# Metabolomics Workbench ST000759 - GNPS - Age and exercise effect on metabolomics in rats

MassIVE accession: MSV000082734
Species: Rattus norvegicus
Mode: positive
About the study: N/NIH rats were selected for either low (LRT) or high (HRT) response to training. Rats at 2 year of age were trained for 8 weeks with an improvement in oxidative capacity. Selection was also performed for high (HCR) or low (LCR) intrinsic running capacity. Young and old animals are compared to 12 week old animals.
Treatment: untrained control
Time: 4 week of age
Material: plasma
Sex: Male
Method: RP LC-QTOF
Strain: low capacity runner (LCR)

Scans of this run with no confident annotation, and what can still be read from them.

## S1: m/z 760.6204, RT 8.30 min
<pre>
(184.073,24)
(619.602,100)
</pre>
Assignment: Ion formula C43H87NO7P+; adduct and structure open. (p = 0.96).
Peak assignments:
- m/z 184.073 C5H15NO4P+
- m/z 619.602 C41H79O3+

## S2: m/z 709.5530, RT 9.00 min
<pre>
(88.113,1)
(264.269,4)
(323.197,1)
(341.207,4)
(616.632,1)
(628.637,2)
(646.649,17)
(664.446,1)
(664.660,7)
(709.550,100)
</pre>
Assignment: Ion formula C47H74NaO3+; adduct and structure open. Another ion of the same compound would help confirm this.

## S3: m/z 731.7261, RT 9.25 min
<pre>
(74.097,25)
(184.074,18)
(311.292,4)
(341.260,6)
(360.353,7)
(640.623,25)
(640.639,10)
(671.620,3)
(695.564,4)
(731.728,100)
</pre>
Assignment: Fragments with one fitting formula: 74.097 C4H12N+. Formula: undetermined. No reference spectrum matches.

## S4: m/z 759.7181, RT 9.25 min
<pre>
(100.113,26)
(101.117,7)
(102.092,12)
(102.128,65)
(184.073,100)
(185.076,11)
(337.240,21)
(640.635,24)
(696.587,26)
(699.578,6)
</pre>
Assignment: Fragments with one fitting formula: 102.128 C6H16N+, 100.113 C6H14N+. Formula: undetermined. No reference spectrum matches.

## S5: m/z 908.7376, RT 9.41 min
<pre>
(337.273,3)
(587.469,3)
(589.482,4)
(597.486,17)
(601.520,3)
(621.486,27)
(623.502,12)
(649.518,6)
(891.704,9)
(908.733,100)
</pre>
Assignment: Ion C57H98NO7+, likely [M+NH4]+ of C57H94O7; structure open. Class: Glycerolipids. (p = 0.92).
Peak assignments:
- m/z 337.273 C21H37O3+
- m/z 587.469 C37H63O5+
- m/z 589.482 C37H65O5+
- m/z 597.486 C39H65O4+
- m/z 601.520 C39H69O4+
- m/z 621.486 C41H65O4+
- m/z 623.502 C41H67O4+
- m/z 649.518 C43H69O4+
- m/z 891.704 C57H95O7+ (NH3 lost)
- m/z 908.733 C57H98NO7+ precursor

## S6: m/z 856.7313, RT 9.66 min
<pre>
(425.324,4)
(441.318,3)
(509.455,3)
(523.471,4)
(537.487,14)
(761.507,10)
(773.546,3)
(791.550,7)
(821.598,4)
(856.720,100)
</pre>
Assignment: Best ion formula, uncertain: C54H96NO6+.

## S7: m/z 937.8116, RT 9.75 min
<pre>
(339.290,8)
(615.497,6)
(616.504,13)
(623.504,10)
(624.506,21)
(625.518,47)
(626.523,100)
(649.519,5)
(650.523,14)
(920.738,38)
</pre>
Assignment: Best ion formula, uncertain: C60H106NO6+. What was isolated is the M+1 isotope of that ion.

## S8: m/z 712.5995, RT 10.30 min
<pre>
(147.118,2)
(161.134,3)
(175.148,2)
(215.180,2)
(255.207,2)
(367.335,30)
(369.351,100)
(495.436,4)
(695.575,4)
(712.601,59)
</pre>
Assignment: Best ion formula, uncertain: C49H78NO2+. (p = 0.62).
Peak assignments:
- m/z 367.335 C27H43+
- m/z 369.351 C27H45+
- m/z 695.575 C49H75O2+ (NH3 lost)
- m/z 712.601 C49H78NO2+ precursor

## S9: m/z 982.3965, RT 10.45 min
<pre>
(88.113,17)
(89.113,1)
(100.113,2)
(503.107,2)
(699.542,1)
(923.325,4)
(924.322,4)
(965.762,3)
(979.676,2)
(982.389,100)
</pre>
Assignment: Mass differences fit C3H9N to 923.325. Fragments with one fitting formula: 88.113 C5H14N+. Formula: undetermined. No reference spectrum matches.

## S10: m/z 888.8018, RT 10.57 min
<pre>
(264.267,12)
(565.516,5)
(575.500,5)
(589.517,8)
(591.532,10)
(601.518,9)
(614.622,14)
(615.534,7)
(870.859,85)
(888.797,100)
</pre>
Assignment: Ion formula C56H106NO6+; adduct and structure open.

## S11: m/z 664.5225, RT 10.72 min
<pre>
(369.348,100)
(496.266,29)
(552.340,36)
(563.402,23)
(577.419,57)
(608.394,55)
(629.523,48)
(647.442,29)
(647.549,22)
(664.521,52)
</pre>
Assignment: Formula: undetermined. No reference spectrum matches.

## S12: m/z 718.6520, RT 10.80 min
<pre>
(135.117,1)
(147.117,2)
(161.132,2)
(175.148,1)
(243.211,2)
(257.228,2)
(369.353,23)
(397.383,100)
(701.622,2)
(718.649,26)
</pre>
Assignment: Tentatively SE 29:1/20:4, CCC=CCC=CCC=CCC=CCCCCCCC(=O)OC1CCC2(C)C(=CCC3C2CCC2(C)C(C(C)CCC(CC)C(C)C)CCC32)C1 or a related isomer (C49H80O2, [M+NH4]+). (p = 0.62).
Peak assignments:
- m/z 369.353 C27H45+
- m/z 397.383 C29H49+
- m/z 718.649 C49H84NO2+ precursor
Possible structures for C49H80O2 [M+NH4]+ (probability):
- SE 29:1/20:4, CCC=CCC=CCC=CCC=CCCCCCCC(=O)OC1CCC2(C)C(=CCC3C2CCC2(C)C(C(C)CCC(CC)C(C)C)CCC32)C1: 62%
- CCCCCC=CC=CC=CC=CCCCCCCCC(=O)OC1CCC2(C)C(=CCC3C2CCC2(C)C(C(C)CCC(C)C(C)C)CCC32)C1: 3%
- something else: 35%

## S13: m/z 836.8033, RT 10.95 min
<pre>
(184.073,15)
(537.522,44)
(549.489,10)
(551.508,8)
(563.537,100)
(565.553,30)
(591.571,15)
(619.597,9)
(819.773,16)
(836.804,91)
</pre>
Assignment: Ion formula C53H106NO5+; adduct and structure open.

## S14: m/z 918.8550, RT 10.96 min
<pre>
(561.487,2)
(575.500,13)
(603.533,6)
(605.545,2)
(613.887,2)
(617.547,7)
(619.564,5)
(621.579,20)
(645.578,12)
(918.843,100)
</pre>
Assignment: Ion formula C58H112NO6+; adduct and structure open. A better scan would help confirm this.

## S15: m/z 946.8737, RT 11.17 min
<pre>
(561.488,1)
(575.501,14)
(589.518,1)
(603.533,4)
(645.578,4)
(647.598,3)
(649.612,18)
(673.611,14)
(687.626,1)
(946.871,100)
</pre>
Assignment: Formula: undetermined. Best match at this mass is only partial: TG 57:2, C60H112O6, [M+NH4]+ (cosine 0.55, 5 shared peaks).

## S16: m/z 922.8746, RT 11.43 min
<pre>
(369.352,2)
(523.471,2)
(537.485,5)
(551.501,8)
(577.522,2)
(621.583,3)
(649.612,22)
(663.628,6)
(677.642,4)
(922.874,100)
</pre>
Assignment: Formula: undetermined. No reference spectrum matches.

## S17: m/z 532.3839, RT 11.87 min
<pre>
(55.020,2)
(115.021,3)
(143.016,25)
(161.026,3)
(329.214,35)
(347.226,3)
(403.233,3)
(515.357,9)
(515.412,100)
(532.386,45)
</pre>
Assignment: Best ion formula, uncertain: C28H54NO8+. Much of the strong signal is not assigned to this ion.

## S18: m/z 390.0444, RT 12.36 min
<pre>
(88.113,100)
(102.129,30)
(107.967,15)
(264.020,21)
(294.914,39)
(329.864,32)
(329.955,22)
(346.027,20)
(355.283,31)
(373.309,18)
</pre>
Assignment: Fragments with one fitting formula: 102.129 C6H16N+, 88.113 C5H14N+. Formula: undetermined. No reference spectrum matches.

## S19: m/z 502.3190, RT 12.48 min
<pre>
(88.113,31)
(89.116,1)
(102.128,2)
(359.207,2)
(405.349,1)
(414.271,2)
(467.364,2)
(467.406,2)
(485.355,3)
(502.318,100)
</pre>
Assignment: Fragments with one fitting formula: 102.128 C6H16N+, 88.113 C5H14N+. Formula: undetermined. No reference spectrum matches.

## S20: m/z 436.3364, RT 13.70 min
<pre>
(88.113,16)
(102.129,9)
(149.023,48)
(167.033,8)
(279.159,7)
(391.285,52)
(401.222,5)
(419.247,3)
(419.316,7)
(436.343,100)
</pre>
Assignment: Fragments with one fitting formula: 102.129 C6H16N+, 88.113 C5H14N+. Formula: undetermined. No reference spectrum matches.

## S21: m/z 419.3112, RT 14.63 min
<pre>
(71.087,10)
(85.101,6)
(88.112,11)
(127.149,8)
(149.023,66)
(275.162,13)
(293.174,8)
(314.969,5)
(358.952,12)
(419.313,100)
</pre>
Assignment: Fragments with one fitting formula: 127.149 C9H19+, 88.112 C5H14N+, 85.101 C6H13+. Formula: undetermined. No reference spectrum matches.

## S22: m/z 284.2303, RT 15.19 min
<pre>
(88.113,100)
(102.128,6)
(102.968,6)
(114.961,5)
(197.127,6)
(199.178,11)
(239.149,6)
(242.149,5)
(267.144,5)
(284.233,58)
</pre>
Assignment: Fragments with one fitting formula: 102.128 C6H16N+, 88.113 C5H14N+. Formula: undetermined. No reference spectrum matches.

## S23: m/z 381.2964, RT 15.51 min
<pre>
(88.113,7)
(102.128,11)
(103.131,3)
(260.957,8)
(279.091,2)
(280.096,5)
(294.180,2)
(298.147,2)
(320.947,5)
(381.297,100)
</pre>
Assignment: Fragments with one fitting formula: 102.128 C6H16N+, 88.113 C5H14N+. Formula: undetermined. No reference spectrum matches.

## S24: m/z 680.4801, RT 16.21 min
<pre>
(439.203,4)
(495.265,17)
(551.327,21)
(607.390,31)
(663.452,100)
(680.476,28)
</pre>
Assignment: Likely Tris(2,4-di-tert-butylphenyl)phosphate, CC(C)(C)c1ccc(OP(=O)(Oc2ccc(C(C)(C)C)cc2C(C)(C)C)Oc2ccc(C(C)(C)C)cc2C(C)(C)C)c(C(C)(C)C)c1 (C42H63O4P, [M+NH4]+). (p = 0.73).
Peak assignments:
- m/z 495.265 C30H40O4P+
- m/z 551.327 C34H48O4P+
- m/z 607.390 C38H56O4P+ (C4H11N lost)
- m/z 663.452 C42H64O4P+ (NH3 lost)
- m/z 680.476 C42H67NO4P+ precursor
Possible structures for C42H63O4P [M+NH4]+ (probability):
- Tris(2,4-di-tert-butylphenyl)phosphate, CC(C)(C)c1ccc(OP(=O)(Oc2ccc(C(C)(C)C)cc2C(C)(C)C)Oc2ccc(C(C)(C)C)cc2C(C)(C)C)c(C(C)(C)C)c1: 73%
- tris(3,5-ditert-butylphenyl) phosphate, CC(C)(C)c1cc(OP(=O)(Oc2cc(C(C)(C)C)cc(C(C)(C)C)c2)Oc2cc(C(C)(C)C)cc(C(C)(C)C)c2)cc(C(C)(C)C)c1: 4%
- something else: 23%

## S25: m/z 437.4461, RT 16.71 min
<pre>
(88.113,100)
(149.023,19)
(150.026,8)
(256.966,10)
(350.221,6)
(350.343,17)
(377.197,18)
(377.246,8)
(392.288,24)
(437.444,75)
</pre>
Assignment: Fragments with one fitting formula: 88.113 C5H14N+. Formula candidates: C28H57N2O+ (30% of fragment height). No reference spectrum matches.

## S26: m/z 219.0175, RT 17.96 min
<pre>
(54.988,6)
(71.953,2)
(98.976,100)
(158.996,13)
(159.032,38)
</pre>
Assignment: Reads as metal adduct ion. (p = 0.66)

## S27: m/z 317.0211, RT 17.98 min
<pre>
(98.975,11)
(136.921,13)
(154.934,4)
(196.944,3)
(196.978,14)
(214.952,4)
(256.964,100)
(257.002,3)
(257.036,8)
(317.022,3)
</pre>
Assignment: Reads as inorganic or metal-containing ion. (p = 0.80)

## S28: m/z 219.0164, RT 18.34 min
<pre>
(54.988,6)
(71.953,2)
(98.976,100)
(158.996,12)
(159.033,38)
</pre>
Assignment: Likely calcium adduct ion: CaC4H9N3O5+. (p = 0.62)

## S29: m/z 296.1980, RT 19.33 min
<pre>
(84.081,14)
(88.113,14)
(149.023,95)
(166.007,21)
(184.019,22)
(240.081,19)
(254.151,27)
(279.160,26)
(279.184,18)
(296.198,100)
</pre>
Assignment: Mass differences fit C3H6 to 254.151. Fragments with one fitting formula: 88.113 C5H14N+, 84.081 C5H10N+. Formula: undetermined. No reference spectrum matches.
